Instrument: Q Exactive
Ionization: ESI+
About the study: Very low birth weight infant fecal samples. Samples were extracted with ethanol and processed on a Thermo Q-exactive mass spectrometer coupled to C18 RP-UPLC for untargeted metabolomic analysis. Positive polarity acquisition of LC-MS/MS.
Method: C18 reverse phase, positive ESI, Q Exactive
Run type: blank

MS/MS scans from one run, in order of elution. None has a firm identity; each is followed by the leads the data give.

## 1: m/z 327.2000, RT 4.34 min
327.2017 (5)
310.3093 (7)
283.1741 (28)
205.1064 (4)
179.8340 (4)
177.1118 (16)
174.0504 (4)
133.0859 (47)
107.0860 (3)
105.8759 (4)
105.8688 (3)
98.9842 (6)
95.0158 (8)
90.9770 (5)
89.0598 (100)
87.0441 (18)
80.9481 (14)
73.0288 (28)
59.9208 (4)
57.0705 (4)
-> Tentatively heptaethylene glycol, OCCOCCOCCOCCOCCOCCOCCO (C14H30O8, [M+H]+).
Structure candidates for C14H30O8 [M+H]+, most likely first: 57% heptaethylene glycol, OCCOCCOCCOCCOCCOCCOCCO | 43% something else
Assigned peaks: 327.2017 C14H31O8+ precursor | 283.1741 C12H27O7+ loss of C2H4O | 177.1118 C8H17O4+ | 133.0859 C6H13O3+ | 89.0598 C4H9O2+ | 87.0441 C4H7O2+ | 73.0288 C3H5O2+

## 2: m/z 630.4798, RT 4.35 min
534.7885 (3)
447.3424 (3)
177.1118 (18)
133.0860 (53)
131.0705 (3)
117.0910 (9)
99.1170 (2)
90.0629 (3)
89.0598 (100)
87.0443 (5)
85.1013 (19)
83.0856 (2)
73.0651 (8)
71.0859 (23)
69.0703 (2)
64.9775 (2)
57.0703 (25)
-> [M+NH4]+ of C31H64O11; a weak lead is CCCCCCCCCCCOCCOCCOCCOCCOCCOCCOCCOCCOCCOCCO or something close to it. Likely class: Organooxygen compounds.
Structure candidates for C31H64O11 [M+NH4]+, most likely first: 61% CCCCCCCCCCCOCCOCCOCCOCCOCCOCCOCCOCCOCCOCCO | 39% something else
Assigned peaks: 177.1118 C8H17O4+ | 133.0860 C6H13O3+ | 117.0910 C6H13O2+ | 89.0598 C4H9O2+ | 87.0443 C4H7O2+ | 85.1013 C6H13+ | 73.0651 C4H9O+ | 71.0859 C5H11+ | 57.0703 C4H9+

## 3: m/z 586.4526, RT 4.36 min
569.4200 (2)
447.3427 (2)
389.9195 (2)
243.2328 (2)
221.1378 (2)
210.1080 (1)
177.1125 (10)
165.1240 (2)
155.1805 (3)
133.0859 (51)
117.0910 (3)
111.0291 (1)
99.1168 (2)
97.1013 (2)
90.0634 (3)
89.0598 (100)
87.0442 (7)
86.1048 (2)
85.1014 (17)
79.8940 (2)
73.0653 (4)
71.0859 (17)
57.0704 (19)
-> [M+NH4]+ of C29H60O10; a weak lead is CCCCCCCCCCCOCCOCCOCCOCCOCCOCCOCCOCCOCCO or something close to it.
Structure candidates for C29H60O10 [M+NH4]+, most likely first: 61% CCCCCCCCCCCOCCOCCOCCOCCOCCOCCOCCOCCOCCO | 39% something else
Assigned peaks: 177.1125 C8H17O4+ | 133.0859 C6H13O3+ | 89.0598 C4H9O2+ | 87.0442 C4H7O2+ | 85.1014 C6H13+ | 71.0859 C5H11+ | 57.0704 C4H9+

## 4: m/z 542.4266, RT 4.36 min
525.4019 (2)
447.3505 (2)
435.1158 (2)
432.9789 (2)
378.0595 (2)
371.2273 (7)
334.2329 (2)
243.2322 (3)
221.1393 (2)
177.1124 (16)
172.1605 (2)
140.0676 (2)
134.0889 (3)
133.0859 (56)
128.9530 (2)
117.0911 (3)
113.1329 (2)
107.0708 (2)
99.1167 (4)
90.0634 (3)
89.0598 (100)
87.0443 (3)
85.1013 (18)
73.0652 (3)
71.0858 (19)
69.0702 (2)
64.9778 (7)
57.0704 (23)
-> [M+NH4]+ of C27H56O9; a weak lead is CCCCCCCCCCCOCCOCCOCCOCCOCCOCCOCCOCCO or something close to it.
Structure candidates for C27H56O9 [M+NH4]+, most likely first: 60% CCCCCCCCCCCOCCOCCOCCOCCOCCOCCOCCOCCO | 40% something else
Assigned peaks: 371.2273 C16H35O9+ | 177.1124 C8H17O4+ | 133.0859 C6H13O3+ | 89.0598 C4H9O2+ | 85.1013 C6H13+ | 71.0858 C5H11+ | 57.0704 C4H9+

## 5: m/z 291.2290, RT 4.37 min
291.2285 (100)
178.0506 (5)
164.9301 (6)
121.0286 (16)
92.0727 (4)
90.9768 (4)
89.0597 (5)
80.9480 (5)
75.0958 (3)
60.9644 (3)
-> The ion is C17H32NaO2+. This ion alone may not settle the call.

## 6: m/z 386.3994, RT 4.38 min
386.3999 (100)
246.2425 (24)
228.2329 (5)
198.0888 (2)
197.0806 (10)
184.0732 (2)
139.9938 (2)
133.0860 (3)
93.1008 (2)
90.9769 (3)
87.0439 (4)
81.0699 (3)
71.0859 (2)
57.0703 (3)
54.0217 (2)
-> Best ion formula, uncertain: C24H52NO2+.
Structure candidates for C24H52NO2 [M]+, most likely first: 30% didecyl-bis(2-hydroxyethyl)azanium, CCCCCCCCCC[N+](CCO)(CCO)CCCCCCCCCC | 70% something else
Assigned peaks: 386.3999 C24H52NO2+ precursor | 246.2425 C14H32NO2+ | 228.2329 C14H30NO+ | 87.0439 C4H7O2+ | 81.0699 C6H9+ | 71.0859 C5H11+ | 57.0703 C4H9+

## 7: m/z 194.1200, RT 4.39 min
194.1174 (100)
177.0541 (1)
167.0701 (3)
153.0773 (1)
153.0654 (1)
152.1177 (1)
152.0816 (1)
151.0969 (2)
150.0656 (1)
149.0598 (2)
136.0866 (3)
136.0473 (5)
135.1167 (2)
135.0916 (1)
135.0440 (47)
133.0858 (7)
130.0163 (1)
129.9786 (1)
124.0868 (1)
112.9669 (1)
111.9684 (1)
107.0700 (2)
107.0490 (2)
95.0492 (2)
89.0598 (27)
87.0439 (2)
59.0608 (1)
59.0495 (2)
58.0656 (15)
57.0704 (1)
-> Likely formula C11H15NO2 ([M+H]+, ion C11H16NO2+).
Structure candidates for C11H15NO2 [M+H]+, most likely first: 20% Butyl 4-aminobenzoate, CCCCOC(=O)c1ccc(N)cc1 | 4% pentyl pyridine-4-carboxylate, CCCCCOC(=O)c1ccncc1 | 76% something else
Assigned peaks: 194.1174 C11H16NO2+ precursor | 149.0598 C9H9O2+ loss of C2H7N | 135.1167 C10H15+ loss of CHNO2 | 135.0440 C8H7O2+ loss of C3H9N | 95.0492 C6H7O+ loss of C5H9NO | 87.0439 C4H7O2+ | 58.0656 C3H8N+

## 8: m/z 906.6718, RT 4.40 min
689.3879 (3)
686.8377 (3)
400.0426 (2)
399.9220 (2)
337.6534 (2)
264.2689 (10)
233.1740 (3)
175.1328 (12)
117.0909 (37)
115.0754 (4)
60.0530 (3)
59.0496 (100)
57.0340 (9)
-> Likely CC(O)COC(C)COC(C)COC(C)COC(C)COC(C)COC(C)COC(C)COC(C)COC(C)COC(C)COC(C)COC(C)COC(C)COC(C)CO (C45H92O16, [M+NH4]+).
Structure candidates for C45H92O16 [M+NH4]+, most likely first: 77% CC(O)COC(C)COC(C)COC(C)COC(C)COC(C)COC(C)COC(C)COC(C)COC(C)COC(C)COC(C)COC(C)COC(C)COC(C)CO | 23% something else
Assigned peaks: 264.2689 C18H34N+ | 175.1328 C9H19O3+ | 117.0909 C6H13O2+ | 59.0496 C3H7O+ | 57.0340 C3H5O+

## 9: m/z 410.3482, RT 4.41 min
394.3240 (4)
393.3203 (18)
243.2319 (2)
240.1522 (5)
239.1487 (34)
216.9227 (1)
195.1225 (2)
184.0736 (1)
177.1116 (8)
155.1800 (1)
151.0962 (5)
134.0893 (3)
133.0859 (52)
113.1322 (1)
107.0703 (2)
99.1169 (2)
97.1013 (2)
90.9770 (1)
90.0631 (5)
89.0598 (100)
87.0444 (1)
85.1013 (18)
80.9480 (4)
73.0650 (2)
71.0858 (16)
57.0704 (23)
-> [M+NH4]+ of C21H44O6; a weak lead is 2-[2-[2-[2-(2-undecoxyethoxy)ethoxy]ethoxy]ethoxy]ethanol, CCCCCCCCCCCOCCOCCOCCOCCOCCO or something close to it. Likely class: Organooxygen compounds.
Structure candidates for C21H44O6 [M+NH4]+, most likely first: 65% 2-[2-[2-[2-(2-undecoxyethoxy)ethoxy]ethoxy]ethoxy]ethanol, CCCCCCCCCCCOCCOCCOCCOCCOCCO | 5% CC(C)CCCCCCCCOCCOCCOCCOCCOCCO | 30% something else
Assigned peaks: 393.3203 C21H45O6+ loss of NH3 | 239.1487 C10H23O6+ | 151.0962 C6H15O4+ | 85.1013 C6H13+ | 71.0858 C5H11+ | 57.0704 C4H9+

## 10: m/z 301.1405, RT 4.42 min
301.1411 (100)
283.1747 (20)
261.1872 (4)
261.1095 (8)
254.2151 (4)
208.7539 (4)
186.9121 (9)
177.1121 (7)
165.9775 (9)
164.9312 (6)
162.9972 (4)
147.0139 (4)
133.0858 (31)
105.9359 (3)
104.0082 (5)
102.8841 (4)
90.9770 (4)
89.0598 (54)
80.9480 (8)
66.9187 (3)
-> Best ion formula, uncertain: C16H22NaO4+. This scan alone may not settle the call.
Structure candidates for C16H22O4 [M+Na]+, most likely first: 31% Dibutyl phthalate, CCCCOC(=O)c1ccccc1C(=O)OCCCC | 5% Diisobutyl phthalate, CC(C)COC(=O)c1ccccc1C(=O)OCC(C)C | 64% something else
Assigned peaks: 301.1411 C16H22NaO4+ precursor | 261.1095 C13H18NaO4+ loss of C3H4

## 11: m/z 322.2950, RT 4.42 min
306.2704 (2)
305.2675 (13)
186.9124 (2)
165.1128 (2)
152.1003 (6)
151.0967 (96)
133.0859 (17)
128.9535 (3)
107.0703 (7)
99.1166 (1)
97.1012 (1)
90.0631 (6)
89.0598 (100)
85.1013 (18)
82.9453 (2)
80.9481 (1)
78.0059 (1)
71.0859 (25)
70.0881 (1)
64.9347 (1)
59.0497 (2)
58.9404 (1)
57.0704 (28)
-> Likely 2-[2-(2-undecoxyethoxy)ethoxy]ethanol, CCCCCCCCCCCOCCOCCOCCO or a close isomer (C17H36O4, [M+NH4]+).
Structure candidates for C17H36O4 [M+NH4]+, most likely first: 72% 2-[2-(2-undecoxyethoxy)ethoxy]ethanol, CCCCCCCCCCCOCCOCCOCCO | 28% something else
Assigned peaks: 305.2675 C17H37O4+ loss of NH3 | 151.0967 C6H15O4+ | 107.0703 C4H11O3+ | 85.1013 C6H13+ | 71.0859 C5H11+ | 57.0704 C4H9+

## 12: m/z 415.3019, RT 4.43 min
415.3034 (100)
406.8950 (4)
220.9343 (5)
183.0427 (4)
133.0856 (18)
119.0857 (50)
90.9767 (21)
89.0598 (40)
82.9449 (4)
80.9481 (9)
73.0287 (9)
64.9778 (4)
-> [M+Na]+ of C21H44O6; a weak lead is 2-[2-[2-[2-(2-undecoxyethoxy)ethoxy]ethoxy]ethoxy]ethanol, CCCCCCCCCCCOCCOCCOCCOCCOCCO or something close to it. Likely class: Organooxygen compounds. This ion alone may not settle the call.
Assigned peaks: 415.3034 C21H44NaO6+ precursor | 119.0857 C9H11+ | 73.0287 C3H5O2+

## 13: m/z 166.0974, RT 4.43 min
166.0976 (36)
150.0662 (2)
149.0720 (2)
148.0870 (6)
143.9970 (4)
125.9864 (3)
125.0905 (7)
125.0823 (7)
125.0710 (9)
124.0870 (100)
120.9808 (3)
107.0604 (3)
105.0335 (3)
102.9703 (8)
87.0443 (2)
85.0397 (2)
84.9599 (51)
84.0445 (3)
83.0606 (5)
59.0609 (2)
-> Likely formula C8H11N3O ([M+H]+, ion C8H12N3O+).
Structure candidates for C8H11N3O [M+H]+, most likely first: 8% N-(2,4-diaminophenyl)acetamide, CC(=O)Nc1ccc(N)cc1N | 5% CC(=O)Nc1cnc(C)nc1C (in silico) | 3% N-(2,5-dimethylpyrimidin-4-yl)acetamide, CC(=O)Nc1nc(C)ncc1C (in silico) | 84% something else
Assigned peaks: 166.0976 C8H12N3O+ precursor | 148.0870 C8H10N3+ loss of H2O | 125.0710 C6H9N2O+ loss of C2H3N | 124.0870 C6H10N3+ loss of C2H2O | 83.0606 C4H7N2+ loss of C4H5NO

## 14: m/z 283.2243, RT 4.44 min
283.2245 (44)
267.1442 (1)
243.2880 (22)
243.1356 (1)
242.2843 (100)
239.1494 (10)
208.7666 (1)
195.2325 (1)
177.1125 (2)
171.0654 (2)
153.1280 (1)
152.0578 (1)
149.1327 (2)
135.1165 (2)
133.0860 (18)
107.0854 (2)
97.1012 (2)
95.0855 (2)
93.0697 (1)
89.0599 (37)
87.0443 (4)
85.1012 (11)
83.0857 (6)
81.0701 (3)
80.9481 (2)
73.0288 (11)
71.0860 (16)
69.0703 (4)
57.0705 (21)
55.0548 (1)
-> Small ions: 89.0599 C4H9O2+, 85.1012 C6H13+, 83.0857 C6H11+, 73.0288 C3H5O2+, 71.0860 C5H11+, 57.0705 C4H9+. Commonly read as 89.0599 (polyethylene glycol unit), though other structures fit. No formula scored well. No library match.

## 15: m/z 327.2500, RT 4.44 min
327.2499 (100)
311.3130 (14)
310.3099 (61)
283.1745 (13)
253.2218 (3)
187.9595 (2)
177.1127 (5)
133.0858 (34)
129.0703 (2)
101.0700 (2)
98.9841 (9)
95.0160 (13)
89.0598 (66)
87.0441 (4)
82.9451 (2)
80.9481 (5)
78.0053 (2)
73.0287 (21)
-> [M+Na]+ of C17H36O4; a weak lead is 2-[2-(2-undecoxyethoxy)ethoxy]ethanol, CCCCCCCCCCCOCCOCCOCCO or something close to it. This ion alone may not settle the call.
Assigned peaks: 327.2499 C17H36NaO4+ precursor | 87.0441 C4H7O2+ | 73.0287 C3H5O2+

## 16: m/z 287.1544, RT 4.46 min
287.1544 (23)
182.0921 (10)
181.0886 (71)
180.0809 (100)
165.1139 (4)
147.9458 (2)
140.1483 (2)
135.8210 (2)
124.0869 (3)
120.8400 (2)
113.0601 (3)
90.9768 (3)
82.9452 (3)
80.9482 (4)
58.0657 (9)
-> Likely formula C20H18N2 ([M+H]+, ion C20H19N2+).
Assigned peaks: 287.1544 C20H19N2+ precursor | 181.0886 C13H11N+• | 180.0809 C13H10N+ | 58.0657 C3H8N+
